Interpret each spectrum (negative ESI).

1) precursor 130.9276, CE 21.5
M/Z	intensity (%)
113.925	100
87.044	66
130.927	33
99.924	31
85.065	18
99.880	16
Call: Reads as inorganic or metal-containing ion. (p = 0.80) The spectrum may be mixed. It comes off at 1850 s.

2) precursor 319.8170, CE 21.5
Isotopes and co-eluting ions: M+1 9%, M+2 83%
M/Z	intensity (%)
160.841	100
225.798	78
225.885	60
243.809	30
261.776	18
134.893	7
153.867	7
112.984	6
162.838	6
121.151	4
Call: Reads as inorganic or metal-containing ion. (p = 0.80). It comes off at 1851 s.

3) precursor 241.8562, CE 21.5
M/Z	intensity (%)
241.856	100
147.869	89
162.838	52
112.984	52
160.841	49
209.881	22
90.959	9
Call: Reads as inorganic or metal-containing ion. (p = 0.80). It comes off at 1852 s.

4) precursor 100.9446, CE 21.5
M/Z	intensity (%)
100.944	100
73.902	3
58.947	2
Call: Reads as inorganic or metal-containing ion. This scan alone may not settle the call. (p = 0.78) The spectrum may be mixed. It comes off at 1854 s.

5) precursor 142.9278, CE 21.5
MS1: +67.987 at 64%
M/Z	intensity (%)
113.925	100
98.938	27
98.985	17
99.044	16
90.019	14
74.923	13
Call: Reads as inorganic or metal-containing ion. (p = 0.80). It comes off at 1855 s.

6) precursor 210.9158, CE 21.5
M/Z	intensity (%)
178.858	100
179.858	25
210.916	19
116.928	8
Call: Reads as inorganic or metal-containing ion. (p = 0.80) The spectrum may be mixed. It comes off at 1858 s.

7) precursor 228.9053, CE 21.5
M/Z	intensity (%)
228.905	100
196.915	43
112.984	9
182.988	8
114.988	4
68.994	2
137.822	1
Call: Reads as inorganic or metal-containing ion. (p = 0.80). It comes off at 1859 s.

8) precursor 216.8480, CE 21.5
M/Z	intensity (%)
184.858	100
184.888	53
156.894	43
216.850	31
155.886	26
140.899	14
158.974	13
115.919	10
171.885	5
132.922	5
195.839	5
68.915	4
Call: Reads as inorganic or metal-containing ion. (p = 0.80) The spectrum may be mixed. It comes off at 1859 s.

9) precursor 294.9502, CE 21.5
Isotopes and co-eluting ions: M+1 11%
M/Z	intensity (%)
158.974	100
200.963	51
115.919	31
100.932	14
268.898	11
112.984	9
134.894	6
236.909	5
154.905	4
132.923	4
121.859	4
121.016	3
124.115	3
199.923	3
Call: Reads as inorganic or metal-containing ion. (p = 0.80). It comes off at 1860 s.

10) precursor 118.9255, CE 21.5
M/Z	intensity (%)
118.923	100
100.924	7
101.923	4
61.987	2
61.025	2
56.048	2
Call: Reads as inorganic or metal-containing ion. (p = 0.65) The spectrum may be mixed. It comes off at 1860 s.

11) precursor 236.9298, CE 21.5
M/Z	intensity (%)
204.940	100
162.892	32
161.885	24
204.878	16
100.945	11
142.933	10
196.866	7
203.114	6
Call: Reads as inorganic or metal-containing ion. (p = 0.80). It comes off at 1860 s.

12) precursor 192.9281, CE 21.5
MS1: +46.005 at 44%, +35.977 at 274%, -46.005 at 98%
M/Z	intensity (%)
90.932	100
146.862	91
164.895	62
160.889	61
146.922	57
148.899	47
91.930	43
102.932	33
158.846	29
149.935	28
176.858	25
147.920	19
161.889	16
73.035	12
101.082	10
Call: Reads as inorganic or metal-containing ion. (p = 0.80). It comes off at 1862 s.

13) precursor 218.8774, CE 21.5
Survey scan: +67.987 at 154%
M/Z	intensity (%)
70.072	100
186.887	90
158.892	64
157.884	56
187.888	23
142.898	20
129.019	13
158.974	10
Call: Reads as inorganic or metal-containing ion. (p = 0.80). It comes off at 1862 s.

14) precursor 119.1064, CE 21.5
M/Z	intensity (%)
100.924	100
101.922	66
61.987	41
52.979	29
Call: Reads as inorganic or metal-containing ion. This scan alone may not settle the call. (p = 0.78) The spectrum may be mixed. It comes off at 1862 s.

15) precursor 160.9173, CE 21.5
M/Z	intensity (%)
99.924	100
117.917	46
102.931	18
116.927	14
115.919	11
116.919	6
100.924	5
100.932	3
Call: Reads as inorganic or metal-containing ion. (p = 0.80) The spectrum may be mixed. It comes off at 1863 s.

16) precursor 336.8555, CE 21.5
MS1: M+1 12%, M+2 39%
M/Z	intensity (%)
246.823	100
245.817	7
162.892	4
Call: Reads as inorganic or metal-containing ion. (p = 0.80). It comes off at 1863 s.

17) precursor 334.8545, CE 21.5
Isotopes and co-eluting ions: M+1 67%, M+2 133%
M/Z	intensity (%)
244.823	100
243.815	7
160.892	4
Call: Reads as inorganic or metal-containing ion. This scan alone may not settle the call. (p = 0.78). It comes off at 1865 s.

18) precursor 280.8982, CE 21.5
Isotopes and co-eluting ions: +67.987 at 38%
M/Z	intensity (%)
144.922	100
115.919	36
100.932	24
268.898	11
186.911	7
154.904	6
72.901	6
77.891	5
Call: Reads as inorganic or metal-containing ion. (p = 0.80). It comes off at 1865 s.

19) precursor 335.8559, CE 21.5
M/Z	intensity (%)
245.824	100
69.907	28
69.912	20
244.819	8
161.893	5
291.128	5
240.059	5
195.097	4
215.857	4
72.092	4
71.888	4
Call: Reads as inorganic or metal-containing ion. (p = 0.80). It comes off at 1865 s.

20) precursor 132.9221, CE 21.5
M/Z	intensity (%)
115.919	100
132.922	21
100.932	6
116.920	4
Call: Reads as inorganic or metal-containing ion. This scan alone may not settle the call. (p = 0.78). It comes off at 1866 s.

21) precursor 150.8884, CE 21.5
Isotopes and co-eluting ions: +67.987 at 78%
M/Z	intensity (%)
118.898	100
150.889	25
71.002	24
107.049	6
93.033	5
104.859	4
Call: Reads as inorganic or metal-containing ion. This scan alone may not settle the call. (p = 0.78). It comes off at 1868 s.

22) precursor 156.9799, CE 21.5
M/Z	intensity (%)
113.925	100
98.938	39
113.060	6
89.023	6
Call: Reads as inorganic or metal-containing ion. (p = 0.80). It comes off at 1869 s.

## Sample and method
Organism: Solanum lycopersicum
Acquired on: Thermo Q Exactive Plus Orbitrap
Sample: extract: isopropanol/chloroform/methanol lipid extraction; method: C30 reversed phase, negative mode; strain: Moneymaker; material: roots; treatment: hypoxia (48 h waterlogging)
Title: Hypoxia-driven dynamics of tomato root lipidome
